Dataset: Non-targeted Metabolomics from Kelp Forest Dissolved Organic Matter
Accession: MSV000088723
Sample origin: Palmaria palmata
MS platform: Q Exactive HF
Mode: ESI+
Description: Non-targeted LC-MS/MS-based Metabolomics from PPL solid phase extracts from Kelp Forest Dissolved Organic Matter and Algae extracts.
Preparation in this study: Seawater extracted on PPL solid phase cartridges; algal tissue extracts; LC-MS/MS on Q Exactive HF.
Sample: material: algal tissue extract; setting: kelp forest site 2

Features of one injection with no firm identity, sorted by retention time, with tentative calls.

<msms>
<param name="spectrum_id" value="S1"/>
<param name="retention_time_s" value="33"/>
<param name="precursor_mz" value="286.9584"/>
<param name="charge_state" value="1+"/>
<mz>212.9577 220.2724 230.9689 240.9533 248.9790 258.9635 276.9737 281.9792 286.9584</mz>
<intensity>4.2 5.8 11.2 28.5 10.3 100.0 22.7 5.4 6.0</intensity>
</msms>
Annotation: Likely inorganic or metal-containing ion.

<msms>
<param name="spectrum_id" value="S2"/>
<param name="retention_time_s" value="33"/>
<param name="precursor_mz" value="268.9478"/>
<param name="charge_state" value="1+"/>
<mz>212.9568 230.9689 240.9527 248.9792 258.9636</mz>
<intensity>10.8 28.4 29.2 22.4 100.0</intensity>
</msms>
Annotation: Likely inorganic or metal-containing ion.

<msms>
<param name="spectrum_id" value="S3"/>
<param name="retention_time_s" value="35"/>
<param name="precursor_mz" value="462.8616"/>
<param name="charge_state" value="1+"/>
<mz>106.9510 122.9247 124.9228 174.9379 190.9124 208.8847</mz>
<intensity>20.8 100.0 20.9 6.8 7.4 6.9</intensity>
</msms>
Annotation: Likely inorganic or metal-containing ion.

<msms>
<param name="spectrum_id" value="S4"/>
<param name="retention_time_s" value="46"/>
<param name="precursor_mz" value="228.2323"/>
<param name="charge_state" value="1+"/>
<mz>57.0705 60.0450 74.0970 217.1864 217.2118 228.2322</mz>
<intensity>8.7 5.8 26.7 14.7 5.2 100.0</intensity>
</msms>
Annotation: Ion C14H30NO+, likely [M+H]+ of C14H29NO; structure open.
Peak assignments: 57.0705 = C4H9+; 60.0450 = C2H6NO+; 74.0970 = C4H12N+; 228.2322 = precursor

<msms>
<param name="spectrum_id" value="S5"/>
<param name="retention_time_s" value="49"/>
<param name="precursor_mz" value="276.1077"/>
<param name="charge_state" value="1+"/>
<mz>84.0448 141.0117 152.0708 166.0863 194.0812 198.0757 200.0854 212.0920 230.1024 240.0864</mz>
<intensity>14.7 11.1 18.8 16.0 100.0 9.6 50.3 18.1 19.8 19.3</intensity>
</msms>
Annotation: Ion C11H18NO7+, likely [M+H]+ of C11H17NO7; structure open. Likely class: Carboxylic acids and derivatives.
Peak assignments: 84.0448 = C4H6NO+; 152.0708 = C8H10NO2+; 166.0863 = C9H12NO2+; 194.0812 = C10H12NO3+; 212.0920 = C10H14NO4+; 230.1024 = C10H16NO5+; 240.0864 = C11H14NO5+
Structure candidates for C11H17NO7 [M+H]+, most likely first: CC(=O)C(CCC(=O)O)NC(CCC(=O)O)C(=O)O (in silico): 10%; CC(=O)CCC(NC(CCC(=O)O)C(=O)O)C(=O)O (in silico): 4%; none of these: 86%

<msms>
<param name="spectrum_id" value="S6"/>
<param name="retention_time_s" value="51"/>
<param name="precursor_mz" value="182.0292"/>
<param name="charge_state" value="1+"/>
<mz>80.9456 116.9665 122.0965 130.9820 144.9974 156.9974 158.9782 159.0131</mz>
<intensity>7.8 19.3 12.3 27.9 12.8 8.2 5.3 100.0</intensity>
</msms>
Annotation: Likely inorganic or metal-containing ion. A better scan would help confirm this.

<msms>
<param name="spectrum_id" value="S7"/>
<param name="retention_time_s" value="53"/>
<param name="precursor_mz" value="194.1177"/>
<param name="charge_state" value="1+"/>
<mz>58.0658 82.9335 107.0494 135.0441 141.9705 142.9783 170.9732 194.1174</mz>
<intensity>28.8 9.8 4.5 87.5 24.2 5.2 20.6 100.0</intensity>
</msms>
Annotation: Ion C11H16NO2+, likely [M+H]+ of C11H15NO2; structure open. A better scan would help confirm this.
Peak assignments: 58.0658 = C3H8N+; 107.0494 = C7H7O+; 135.0441 = C8H7O2+; 194.1174 = precursor

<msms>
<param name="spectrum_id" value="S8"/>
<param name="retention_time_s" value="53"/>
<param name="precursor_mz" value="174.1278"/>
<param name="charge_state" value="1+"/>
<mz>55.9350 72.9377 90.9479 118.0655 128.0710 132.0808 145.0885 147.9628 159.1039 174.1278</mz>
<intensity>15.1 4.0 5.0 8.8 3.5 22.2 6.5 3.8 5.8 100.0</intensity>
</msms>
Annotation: Ion C12H16N+, likely [M+H]+ of C12H15N; structure open. A better scan would help confirm this.
Peak assignments: 118.0655 = C8H8N+; 132.0808 = C9H10N+; 145.0885 = C10H11N+•; 159.1039 = C11H13N+•; 174.1278 = precursor
Structure candidates for C12H15N [M+H]+, most likely first: 2,2,4-Trimethyl-1,2-dihydroquinoline, CC1=CC(C)(C)Nc2ccccc21: 16%; none of these: 84%

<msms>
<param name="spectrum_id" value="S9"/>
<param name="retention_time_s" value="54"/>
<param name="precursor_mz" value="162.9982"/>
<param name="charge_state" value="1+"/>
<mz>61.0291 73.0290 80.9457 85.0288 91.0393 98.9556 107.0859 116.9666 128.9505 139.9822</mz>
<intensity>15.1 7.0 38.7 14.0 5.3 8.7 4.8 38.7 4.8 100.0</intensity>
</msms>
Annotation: Likely inorganic or metal-containing ion. A better scan would help confirm this.

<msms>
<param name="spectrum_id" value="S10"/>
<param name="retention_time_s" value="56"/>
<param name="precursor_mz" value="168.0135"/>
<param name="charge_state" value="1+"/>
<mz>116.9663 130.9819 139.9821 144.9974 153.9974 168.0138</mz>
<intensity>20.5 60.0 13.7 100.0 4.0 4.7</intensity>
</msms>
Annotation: Likely inorganic or metal-containing ion.

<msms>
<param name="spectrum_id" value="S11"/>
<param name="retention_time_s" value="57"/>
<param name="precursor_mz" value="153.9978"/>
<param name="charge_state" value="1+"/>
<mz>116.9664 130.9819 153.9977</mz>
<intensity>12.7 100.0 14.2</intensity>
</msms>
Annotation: Likely inorganic or metal-containing ion.

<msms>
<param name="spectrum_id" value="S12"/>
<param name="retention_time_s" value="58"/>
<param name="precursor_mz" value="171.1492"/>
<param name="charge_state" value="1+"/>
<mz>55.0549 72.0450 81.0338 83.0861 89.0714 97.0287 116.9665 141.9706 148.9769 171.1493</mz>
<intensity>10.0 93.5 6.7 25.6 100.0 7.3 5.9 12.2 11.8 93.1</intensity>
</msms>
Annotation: [M+H]+ of C9H18N2O; best candidate, uncertain: 3-Cyclohexyl-1,1-dimethylurea, CN(C)C(=O)NC1CCCCC1.
Peak assignments: 55.0549 = C4H7+; 72.0450 = C3H6NO+; 81.0338 = C5H5O+; 83.0861 = C6H11+; 89.0714 = C3H9N2O+; 171.1493 = precursor
Structure candidates for C9H18N2O [M+H]+, most likely first: 3-Cyclohexyl-1,1-dimethylurea, CN(C)C(=O)NC1CCCCC1: 63%; none of these: 37%

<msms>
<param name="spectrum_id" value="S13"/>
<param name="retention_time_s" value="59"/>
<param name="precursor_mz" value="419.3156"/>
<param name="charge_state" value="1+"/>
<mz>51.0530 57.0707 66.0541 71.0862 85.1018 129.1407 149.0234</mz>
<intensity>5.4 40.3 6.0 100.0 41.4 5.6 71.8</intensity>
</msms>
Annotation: Ion C26H43O4+, likely [M+H]+ of C26H42O4; structure open. Likely class: Benzene and substituted derivatives.
Peak assignments: 57.0707 = C4H9+; 71.0862 = C5H11+; 85.1018 = C6H13+; 149.0234 = C8H5O3+
Structure candidates for C26H42O4 [M+H]+, most likely first: Diisononyl phthalate, CC(C)CCCCCCOC(=O)c1ccccc1C(=O)OCCCCCCC(C)C: 30%; Bis(3,5,5-trimethylhexyl) phthalate, CC(CCOC(=O)c1ccccc1C(=O)OCCC(C)CC(C)(C)C)CC(C)(C)C: 5%; bis(2,4-dimethylheptyl) benzene-1,2-dicarboxylate, CCCC(C)CC(C)COC(=O)c1ccccc1C(=O)OCC(C)CC(C)CCC: 3%; none of these: 62%

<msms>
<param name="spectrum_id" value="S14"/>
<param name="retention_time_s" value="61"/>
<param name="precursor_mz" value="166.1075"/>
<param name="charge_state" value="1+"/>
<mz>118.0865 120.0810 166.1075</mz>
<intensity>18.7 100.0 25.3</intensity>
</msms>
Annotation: The ion is C6H16NO4+. A better scan would help confirm this. Much of the strong signal is not assigned to this ion.

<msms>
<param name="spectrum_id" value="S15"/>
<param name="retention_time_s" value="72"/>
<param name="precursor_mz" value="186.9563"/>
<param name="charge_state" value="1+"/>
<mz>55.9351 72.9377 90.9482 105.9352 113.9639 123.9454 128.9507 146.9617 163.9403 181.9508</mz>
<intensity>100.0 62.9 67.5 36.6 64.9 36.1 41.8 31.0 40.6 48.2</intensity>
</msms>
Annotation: Likely inorganic or metal-containing ion.
